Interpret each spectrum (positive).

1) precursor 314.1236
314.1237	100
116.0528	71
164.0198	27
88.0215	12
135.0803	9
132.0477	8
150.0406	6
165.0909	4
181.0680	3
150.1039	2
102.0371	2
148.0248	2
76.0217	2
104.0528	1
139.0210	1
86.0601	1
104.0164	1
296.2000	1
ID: Candidate ion formulas, none certain: C15H24NO2S2+ (98% of fragment height). If right, neutral C15H23NO2S2, [M+H]+. If C15H24NO2S2+: fragments: 181.0680 C10H13OS+, 165.0909 C10H13O2+, 164.0198 C5H10NOS2+, 150.0406 C5H12NS2+, 135.0803 C9H11O+, 132.0477 C5H10NOS+, 116.0528 C5H10NS+, 88.0215 C3H6NS+. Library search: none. Observed at 4.1 min.

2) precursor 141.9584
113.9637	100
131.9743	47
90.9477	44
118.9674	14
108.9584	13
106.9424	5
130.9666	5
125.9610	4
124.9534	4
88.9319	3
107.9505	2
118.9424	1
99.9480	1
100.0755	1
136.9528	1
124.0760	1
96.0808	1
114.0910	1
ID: Likely inorganic or metal-containing ion. Confidence 0.80. Observed at 4.1 min.

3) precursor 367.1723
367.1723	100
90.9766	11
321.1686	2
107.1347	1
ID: Best ion formula, uncertain: C17H28NaO7+. This ion alone may not settle the call. Observed at 4.1 min.

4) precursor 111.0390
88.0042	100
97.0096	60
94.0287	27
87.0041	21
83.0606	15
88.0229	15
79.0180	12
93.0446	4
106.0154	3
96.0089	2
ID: No formula scored well. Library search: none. Observed at 4.1 min.

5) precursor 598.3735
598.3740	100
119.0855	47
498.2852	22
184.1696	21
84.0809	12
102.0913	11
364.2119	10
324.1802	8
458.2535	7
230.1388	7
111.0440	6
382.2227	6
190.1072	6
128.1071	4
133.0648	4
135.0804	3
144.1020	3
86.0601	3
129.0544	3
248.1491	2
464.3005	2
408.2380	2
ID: Candidate ion formulas, none certain: C35H52NO7+ (100% of fragment height). If C35H52NO7+: fragments: 498.2852 C29H40NO6+, 464.3005 C26H42NO6+, 458.2535 C26H36NO6+, 408.2380 C22H34NO6+, 382.2227 C20H32NO6+, 364.2119 C20H30NO5+, 324.1802 C17H26NO5+, 248.1491 C11H22NO5+, 230.1388 C11H20NO4+, 190.1072 C8H16NO4+, 184.1696 C11H22NO+, 135.0804 C9H11O+, 133.0648 C9H9O+, 129.0544 C6H9O3+, 119.0855 C9H11+, 111.0440 C6H7O2+. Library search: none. Observed at 4.1 min.

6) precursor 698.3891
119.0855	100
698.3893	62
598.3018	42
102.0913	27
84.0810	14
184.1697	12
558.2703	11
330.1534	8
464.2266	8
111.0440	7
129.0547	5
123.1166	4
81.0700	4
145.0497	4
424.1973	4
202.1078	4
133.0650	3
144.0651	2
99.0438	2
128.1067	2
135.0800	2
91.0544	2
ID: Candidate ion formulas, none certain: C39H56NO10+ (100% of fragment height). If C39H56NO10+: main product ions: 598.3018 C33H44NO9+, 558.2703 C30H40NO9+, 464.2266 C24H34NO8+, 330.1534 C15H24NO7+, 184.1697 C11H22NO+, 129.0547 C6H9O3+, 123.1166 C9H15+, 119.0855 C9H11+, 111.0440 C6H7O2+, 102.0913 C5H12NO+, 84.0810 C5H10N+. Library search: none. Observed at 4.1 min.

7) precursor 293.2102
181.0971	100
89.0710	68
149.0598	60	C9H9O2+
163.1117	51	C11H15O+
107.0491	39	C7H7O+
275.2003	33	C18H27O2+ loss of H2O
237.1596	17
149.0961	13	C10H13O+
293.2100	11	precursor
237.1225	9
107.0855	7	C8H11+
105.0698	6	C8H9+
147.1167	6	C11H15+
119.0855	6	C9H11+
81.0700	6	C6H9+
95.0492	6	C6H7O+
133.1012	5	C10H13+
79.0544	5	C6H7+
93.0699	5	C7H9+
209.1174	5	C12H17O3+ loss of C6H12
257.1902	5	C18H25O+ loss of 2 H2O
109.1012	5	C8H13+
ID: Ion formula C18H29O3+; adduct and structure open. A better scan would help confirm this. Confidence 0.92. Observed at 4.2 min.

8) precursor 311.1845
209.1172	100	C12H17O3+
237.1121	84	C13H17O4+ loss of C4H10O
255.1227	17	C13H19O5+ loss of C4H8
293.1742	9	C17H25O4+ loss of H2O
153.0545	7	C8H9O3+
311.1812	5
191.1069	4	C12H15O2+
181.0497	4
111.0440	4
181.1223	3
275.2000	2
109.1011	2
163.0756	2
293.2096	2
95.0855	2
163.1116	2
81.0701	2
164.0787	2
86.0964	2
ID: Likely formula C17H26O5 ([M+H]+, ion C17H27O5+). Confidence 0.83. Observed at 4.2 min.

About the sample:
Species: Homo sapiens
Mass spectrometer: Q Exactive
Preparation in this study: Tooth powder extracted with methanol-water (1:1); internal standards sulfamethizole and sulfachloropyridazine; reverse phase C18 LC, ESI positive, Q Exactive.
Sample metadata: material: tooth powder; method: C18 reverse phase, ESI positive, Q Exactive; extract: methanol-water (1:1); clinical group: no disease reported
Data set: phase2 1000 teeth
Tags: Teeth, Stains
